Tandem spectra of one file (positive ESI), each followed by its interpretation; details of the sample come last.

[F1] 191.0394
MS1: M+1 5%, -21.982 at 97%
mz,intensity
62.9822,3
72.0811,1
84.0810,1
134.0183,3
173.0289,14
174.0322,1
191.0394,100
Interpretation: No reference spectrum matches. No formula scored well. Neutral losses: H2O to 173.0289. RT 1.3 min. Collision energy 30.

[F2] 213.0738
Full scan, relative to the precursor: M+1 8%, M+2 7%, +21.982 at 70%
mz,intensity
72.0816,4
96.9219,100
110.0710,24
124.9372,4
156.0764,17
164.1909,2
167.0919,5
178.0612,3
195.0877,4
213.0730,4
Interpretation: The ion is C6H14KN4O2+. This ion alone may not settle the call. Much of the strong signal is not assigned to this ion. RT 1.3 min. Collision energy 30.

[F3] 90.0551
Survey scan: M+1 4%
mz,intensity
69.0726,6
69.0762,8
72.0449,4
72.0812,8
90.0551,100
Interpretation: The ion is C3H8NO2+. RT 1.3 min. Collision energy 30.

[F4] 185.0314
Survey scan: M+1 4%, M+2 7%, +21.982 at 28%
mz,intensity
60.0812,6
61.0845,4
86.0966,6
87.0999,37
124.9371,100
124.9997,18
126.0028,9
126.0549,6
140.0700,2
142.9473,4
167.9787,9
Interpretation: The ion is C5H10KN2O3+. This ion alone may not settle the call. RT 1.3 min. Collision energy 30.

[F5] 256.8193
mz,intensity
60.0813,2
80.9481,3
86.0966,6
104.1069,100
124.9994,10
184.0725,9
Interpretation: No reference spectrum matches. No formula scored well. RT 1.3 min. Collision energy 30.

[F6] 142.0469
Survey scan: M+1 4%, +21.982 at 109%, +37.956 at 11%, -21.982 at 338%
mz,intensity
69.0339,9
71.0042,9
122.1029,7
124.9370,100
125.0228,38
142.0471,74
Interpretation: The ion is C4H9NNaO3+. This ion alone may not settle the call. RT 1.3 min. Collision energy 30.

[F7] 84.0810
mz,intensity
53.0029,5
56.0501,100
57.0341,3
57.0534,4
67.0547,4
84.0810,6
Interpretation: Ion C5H10N+, likely [M+H]+ of C5H9N; structure open. The spectrum may be mixed. RT 1.3 min. Collision energy 30.
Ranked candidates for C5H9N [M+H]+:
- Pentanenitrile, CCCCC#N: 0.31
- 2-methyl-3-methylideneazetidine, C=C1CNC1C: 0.04
- other: 0.65

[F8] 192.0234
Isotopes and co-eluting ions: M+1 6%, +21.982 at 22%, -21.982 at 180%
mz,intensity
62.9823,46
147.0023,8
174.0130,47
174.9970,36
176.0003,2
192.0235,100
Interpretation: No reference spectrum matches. No formula scored well. Neutral losses: NH3 to 174.9970, H2O to 174.0130, CH3NO to 147.0023, C5H7NO3 to 62.9823. RT 1.3 min. Collision energy 30.

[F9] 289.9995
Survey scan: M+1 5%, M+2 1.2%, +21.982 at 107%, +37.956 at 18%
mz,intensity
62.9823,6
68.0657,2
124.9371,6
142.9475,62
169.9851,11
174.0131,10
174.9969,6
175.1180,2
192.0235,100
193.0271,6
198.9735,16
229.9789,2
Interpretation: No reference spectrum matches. Formula candidates: C6H14NO6P2S+ (70% of fragment height). Neutral losses: H3PO4 to 192.0235. RT 1.3 min. Collision energy 30.

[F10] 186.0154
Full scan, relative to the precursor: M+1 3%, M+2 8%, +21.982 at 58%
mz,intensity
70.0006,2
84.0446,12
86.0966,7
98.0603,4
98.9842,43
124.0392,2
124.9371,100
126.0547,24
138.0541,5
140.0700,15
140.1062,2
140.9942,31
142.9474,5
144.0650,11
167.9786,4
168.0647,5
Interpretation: The ion is C5H9KNO4+. This ion alone may not settle the call. Much of the strong signal is not assigned to this ion. RT 1.3 min. Collision energy 30.

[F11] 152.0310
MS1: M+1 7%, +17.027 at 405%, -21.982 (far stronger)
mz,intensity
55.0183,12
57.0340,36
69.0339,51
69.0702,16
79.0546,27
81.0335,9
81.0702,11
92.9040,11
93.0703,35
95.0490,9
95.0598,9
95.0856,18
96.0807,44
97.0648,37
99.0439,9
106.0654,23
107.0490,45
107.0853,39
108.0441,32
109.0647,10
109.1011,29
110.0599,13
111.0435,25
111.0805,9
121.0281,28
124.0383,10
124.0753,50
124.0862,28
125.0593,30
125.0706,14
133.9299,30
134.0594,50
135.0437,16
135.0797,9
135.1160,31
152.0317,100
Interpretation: The ion is C5H7NNaO3+. This ion alone may not settle the call. RT 1.3 min. Collision energy 30.

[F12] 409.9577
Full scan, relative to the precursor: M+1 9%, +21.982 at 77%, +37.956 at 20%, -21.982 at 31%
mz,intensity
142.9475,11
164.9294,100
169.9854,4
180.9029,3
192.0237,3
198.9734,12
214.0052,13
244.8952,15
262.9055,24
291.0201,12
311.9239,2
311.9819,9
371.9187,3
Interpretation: Likely inorganic or metal-containing ion. RT 1.4 min. Collision energy 30.

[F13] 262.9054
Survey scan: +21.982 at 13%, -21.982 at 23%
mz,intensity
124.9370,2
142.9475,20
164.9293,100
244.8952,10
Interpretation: Likely inorganic or metal-containing ion. RT 1.4 min. Collision energy 30.

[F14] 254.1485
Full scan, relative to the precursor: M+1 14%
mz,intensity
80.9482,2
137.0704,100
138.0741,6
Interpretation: Tentative composition C12H20N3O3+. RT 1.4 min. Collision energy 30.

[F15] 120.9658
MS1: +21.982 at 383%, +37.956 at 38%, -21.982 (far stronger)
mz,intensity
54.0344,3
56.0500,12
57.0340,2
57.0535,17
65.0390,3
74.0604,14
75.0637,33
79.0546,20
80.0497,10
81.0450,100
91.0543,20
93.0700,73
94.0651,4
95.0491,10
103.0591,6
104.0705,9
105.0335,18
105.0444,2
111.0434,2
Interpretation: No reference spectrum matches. No formula scored well. RT 1.4 min. Collision energy 30.

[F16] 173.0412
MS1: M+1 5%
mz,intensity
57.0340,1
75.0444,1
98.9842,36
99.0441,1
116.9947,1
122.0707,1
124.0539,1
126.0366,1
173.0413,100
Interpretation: The ion is C3H5N6O3+. May be an in-source fragment. RT 1.4 min. Collision energy 30.

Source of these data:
Sample origin: Homo sapiens
Time: 72 h pyruvate deprivation
Strain: RKO
Treatment: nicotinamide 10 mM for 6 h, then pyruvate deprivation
Method: positive mode, HSS T3 reversed phase
Material: colorectal cancer cells
Sample metadata: genotype: wild-type
Data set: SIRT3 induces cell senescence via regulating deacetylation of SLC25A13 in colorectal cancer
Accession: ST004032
